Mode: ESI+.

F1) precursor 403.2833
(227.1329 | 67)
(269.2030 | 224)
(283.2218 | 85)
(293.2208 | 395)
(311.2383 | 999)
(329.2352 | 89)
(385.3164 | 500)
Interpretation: Best ion formula, uncertain: C25H39O4+. Some main peaks are unassigned, so the spectrum may be mixed. It comes off at 20.6 min.

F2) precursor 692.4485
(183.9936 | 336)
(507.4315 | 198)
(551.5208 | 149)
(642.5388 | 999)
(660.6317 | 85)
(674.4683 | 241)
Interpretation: Best ion formula, uncertain: C35H67NO10P+. Some main peaks are unassigned, so the spectrum may be mixed. It comes off at 21.6 min.

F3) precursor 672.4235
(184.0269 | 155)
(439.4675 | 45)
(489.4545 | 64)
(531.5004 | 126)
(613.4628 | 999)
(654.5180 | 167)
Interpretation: Best ion formula, uncertain: C35H63NO9P+. This scan alone may not settle the call. Some main peaks are unassigned, so the spectrum may be mixed. It comes off at 22.5 min.

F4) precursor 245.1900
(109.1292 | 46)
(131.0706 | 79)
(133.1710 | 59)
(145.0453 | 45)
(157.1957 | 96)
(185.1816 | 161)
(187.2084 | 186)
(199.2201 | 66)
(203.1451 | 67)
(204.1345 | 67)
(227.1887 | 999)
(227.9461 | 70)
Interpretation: The ion is C17H25O+. This scan alone may not settle the call. Some main peaks are unassigned, so the spectrum may be mixed. It comes off at 18.0 min.

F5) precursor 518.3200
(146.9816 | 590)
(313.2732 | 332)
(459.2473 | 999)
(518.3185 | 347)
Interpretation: A weak lead: LPC 16:0, C24H50NO7P, [M+Na]+. (p = 0.64). It comes off at 18.0 min.
Peaks: 146.9816 C2H5NaO4P+; 313.2732 C19H37O3+; 459.2473 C21H41NaO7P+ (C3H9N lost); 518.3185 C24H50NNaO7P+ precursor

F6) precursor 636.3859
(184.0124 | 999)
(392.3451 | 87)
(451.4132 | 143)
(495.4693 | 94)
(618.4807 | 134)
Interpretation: Tentative formulas, best first: C31H59NO10P+ (score 0.21, explains 54%). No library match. It comes off at 20.3 min.

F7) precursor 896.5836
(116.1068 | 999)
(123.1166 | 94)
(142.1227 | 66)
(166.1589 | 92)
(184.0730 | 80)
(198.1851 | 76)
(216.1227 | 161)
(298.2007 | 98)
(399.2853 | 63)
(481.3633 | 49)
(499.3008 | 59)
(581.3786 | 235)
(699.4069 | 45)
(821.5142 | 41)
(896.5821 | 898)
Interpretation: Small ions: 166.1589 C11H20N+, 142.1227 C8H16NO+, 123.1166 C9H15+. No confident formula. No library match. It comes off at 21.5 min.

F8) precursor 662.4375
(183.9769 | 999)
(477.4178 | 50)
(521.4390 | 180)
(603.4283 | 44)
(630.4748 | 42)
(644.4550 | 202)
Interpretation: Tentative formulas, best first: C34H65NO9P+ (score 0.23, explains 57%). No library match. It comes off at 22.3 min.

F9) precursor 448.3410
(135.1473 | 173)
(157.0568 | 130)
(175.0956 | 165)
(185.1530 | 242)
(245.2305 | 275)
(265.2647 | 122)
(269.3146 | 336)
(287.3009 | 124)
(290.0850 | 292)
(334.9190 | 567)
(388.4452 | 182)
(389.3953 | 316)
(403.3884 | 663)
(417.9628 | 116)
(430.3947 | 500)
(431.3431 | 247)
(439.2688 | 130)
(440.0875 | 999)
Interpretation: Best ion formula, uncertain: C27H46NO4+. Some main peaks are unassigned, so the spectrum may be mixed. It comes off at 18.5 min.

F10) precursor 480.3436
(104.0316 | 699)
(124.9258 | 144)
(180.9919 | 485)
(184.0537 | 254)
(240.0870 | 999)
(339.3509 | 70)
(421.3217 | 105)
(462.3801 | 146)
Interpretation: Best ion formula, uncertain: C24H51NO6P+. It comes off at 21.6 min.

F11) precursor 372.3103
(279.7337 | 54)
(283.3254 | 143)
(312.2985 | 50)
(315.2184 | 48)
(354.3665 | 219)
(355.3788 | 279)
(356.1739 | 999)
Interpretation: Best ion formula, uncertain: C21H42NO4+. Some main peaks are unassigned, so the spectrum may be mixed. It comes off at 22.0 min.

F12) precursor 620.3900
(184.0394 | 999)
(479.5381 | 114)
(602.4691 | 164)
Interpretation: Tentative formulas, best first: C31H59NO9P+ (score 0.11, explains 32%). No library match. It comes off at 20.0 min.

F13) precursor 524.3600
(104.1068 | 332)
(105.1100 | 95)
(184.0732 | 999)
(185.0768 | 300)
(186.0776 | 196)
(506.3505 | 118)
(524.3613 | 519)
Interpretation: Best ion formula, uncertain: C26H53NO7P+. The selected precursor is its M+2 isotope peak. (p = 0.77). It comes off at 20.4 min.

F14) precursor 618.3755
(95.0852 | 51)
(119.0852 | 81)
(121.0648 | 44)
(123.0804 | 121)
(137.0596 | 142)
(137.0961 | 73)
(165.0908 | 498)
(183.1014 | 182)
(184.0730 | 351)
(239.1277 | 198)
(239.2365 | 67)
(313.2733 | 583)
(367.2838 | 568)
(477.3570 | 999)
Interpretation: Losses from the precursor: C2H8NO4P to 477.3570. Small ions: 137.0961 C9H13O+, 123.0804 C8H11O+, 119.0852 C9H11+, 95.0852 C7H11+. Tentative formulas, best first: C31H57NO9P+ (score 0.33, explains 100%); C38H52NO6+ (score 0.16, explains 98%). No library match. It comes off at 22.1 min.

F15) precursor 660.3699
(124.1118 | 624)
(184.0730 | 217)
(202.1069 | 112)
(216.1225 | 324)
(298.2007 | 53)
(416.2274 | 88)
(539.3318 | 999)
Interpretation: Small ions: 124.1118 C8H14N+. Tentative formulas, best first: C34H55NNaO10+ (score 0.40, explains 89%). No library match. It comes off at 17.7 min.

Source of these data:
Source: Papio anubis
MS platform: LTQ Orbitrap Velos (Thermo Scientific)
Material: fetal cardiac tissue
Project: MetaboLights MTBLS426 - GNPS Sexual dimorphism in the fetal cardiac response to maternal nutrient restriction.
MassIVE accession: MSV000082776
